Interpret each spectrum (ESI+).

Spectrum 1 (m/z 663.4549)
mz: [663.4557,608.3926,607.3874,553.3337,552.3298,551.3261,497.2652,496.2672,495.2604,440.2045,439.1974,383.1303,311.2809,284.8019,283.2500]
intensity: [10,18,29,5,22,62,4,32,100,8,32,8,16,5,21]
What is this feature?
Ion formula C42H64O4P+; adduct and structure open. A better scan would help confirm this. Much of the strong signal is not assigned to this ion. Retention 7.0 min.

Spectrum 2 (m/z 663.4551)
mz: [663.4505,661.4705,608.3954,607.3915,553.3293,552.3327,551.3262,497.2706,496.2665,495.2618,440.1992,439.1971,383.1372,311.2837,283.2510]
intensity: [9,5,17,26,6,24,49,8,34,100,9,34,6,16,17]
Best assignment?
Ion formula C42H64O4P+; adduct and structure open. A better scan would help confirm this. Retention 7.1 min.

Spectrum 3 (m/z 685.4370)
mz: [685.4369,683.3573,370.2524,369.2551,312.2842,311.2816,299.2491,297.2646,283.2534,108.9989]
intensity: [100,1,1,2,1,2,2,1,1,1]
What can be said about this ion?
Ion formula probably C37H67O7P2+. A better scan would help confirm this. Retention 7.2 min.

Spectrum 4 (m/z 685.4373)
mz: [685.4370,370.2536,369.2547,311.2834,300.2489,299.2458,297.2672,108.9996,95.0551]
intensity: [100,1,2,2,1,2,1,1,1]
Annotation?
Ion formula probably C37H67O7P2+. A better scan would help confirm this. Retention 7.2 min.

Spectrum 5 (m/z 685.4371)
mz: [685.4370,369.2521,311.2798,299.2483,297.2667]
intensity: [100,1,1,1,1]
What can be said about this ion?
Ion formula probably C37H67O7P2+. A better scan would help confirm this. Retention 7.2 min.

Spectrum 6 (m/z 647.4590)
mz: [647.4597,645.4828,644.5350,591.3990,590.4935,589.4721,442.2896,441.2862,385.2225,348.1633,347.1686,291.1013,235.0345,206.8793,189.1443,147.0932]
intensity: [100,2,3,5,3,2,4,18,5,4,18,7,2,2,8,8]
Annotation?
Ion formula C42H64O3P+; adduct and structure open. A better scan would help confirm this. Retention 7.7 min.

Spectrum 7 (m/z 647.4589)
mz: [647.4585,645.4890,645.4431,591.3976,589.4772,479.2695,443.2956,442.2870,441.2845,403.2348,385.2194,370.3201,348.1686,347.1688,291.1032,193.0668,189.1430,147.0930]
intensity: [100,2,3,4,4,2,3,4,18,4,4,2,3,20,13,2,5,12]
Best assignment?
Ion formula C42H64O3P+; adduct and structure open. A better scan would help confirm this. Retention 7.7 min.

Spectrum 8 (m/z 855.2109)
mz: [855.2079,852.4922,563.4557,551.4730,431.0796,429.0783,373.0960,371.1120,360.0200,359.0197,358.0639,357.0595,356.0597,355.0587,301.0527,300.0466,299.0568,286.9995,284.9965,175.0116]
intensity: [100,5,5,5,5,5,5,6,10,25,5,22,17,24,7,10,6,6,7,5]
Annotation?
Ion formula probably C42H40NaO18+. Confidence 0.54. Retention 7.7 min.
Peaks: 300.0466 = C12H12O9+• | 301.0527 = C10H14NaO9+ | 355.0587 = C20H12NaO5+ | 357.0595 = C18H13O8+ | 371.1120 = C20H19O7+ | 373.0960 = C10H22NaO13+ | 429.0783 = C19H18NaO10+ | 431.0796 = C15H20NaO13+ | 855.2079 = C42H40NaO18+ (precursor)

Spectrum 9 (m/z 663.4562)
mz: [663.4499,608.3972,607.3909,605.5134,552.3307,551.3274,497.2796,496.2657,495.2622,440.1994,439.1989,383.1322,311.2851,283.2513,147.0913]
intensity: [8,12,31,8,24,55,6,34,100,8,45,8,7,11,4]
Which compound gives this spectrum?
Ion formula C42H64O4P+; adduct and structure open. A better scan would help confirm this. Retention 8.3 min.

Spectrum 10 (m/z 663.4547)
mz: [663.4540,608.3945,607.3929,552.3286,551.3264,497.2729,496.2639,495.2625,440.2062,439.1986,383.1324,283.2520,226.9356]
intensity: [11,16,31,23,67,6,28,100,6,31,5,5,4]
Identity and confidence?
Ion formula C42H64O4P+; adduct and structure open. A better scan would help confirm this. Retention 8.4 min.

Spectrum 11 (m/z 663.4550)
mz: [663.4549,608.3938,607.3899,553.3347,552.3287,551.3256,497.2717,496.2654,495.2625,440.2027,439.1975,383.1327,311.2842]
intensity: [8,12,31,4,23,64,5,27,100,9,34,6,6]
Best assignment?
Ion formula C42H64O4P+; adduct and structure open. A better scan would help confirm this. Retention 8.4 min.

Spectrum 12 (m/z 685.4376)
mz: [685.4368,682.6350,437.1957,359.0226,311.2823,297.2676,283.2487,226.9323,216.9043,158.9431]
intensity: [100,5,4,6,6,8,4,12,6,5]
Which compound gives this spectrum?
Ion formula probably C42H63NaO4P+. Another ion of the same compound would help confirm this. Retention 9.0 min.

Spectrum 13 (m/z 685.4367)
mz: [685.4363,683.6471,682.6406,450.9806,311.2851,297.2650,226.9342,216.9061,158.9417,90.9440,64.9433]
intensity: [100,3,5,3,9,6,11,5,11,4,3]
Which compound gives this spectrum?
Ion formula probably C42H63NaO4P+. Another ion of the same compound would help confirm this. Retention 9.0 min.

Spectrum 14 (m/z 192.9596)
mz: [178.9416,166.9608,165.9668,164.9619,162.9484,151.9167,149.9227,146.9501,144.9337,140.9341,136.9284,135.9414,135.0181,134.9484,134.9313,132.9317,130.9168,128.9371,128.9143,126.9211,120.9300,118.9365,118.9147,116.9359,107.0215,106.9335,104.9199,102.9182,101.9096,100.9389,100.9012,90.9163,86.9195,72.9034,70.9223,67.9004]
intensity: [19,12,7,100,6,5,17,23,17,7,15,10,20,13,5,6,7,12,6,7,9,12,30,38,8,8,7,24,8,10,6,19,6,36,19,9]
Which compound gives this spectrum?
Likely inorganic or metal-containing ion. Confidence 0.80. Retention 9.4 min.

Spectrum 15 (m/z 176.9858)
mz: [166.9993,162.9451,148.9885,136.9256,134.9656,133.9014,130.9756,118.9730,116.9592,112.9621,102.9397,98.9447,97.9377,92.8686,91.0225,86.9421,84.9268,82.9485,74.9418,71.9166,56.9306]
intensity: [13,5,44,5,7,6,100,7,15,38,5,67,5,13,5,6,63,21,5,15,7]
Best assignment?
Likely inorganic or metal-containing ion. Confidence 0.80. Retention 9.5 min.

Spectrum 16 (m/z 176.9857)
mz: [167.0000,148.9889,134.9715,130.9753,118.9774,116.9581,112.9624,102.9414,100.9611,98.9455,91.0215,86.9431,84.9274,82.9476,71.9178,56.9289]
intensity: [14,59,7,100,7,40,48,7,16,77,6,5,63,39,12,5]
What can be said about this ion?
Likely inorganic or metal-containing ion. Confidence 0.80. Retention 9.5 min.

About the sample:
Species named by the depositors: Skin microbe isolates
Instrument: impact HD
Setting: human skin isolate
Medium: TSB
Extract: SPE HLB, 100% MeOH elution
Material: culture extract of skin isolate
Title: Human Skin Microbiome Isolates
MassIVE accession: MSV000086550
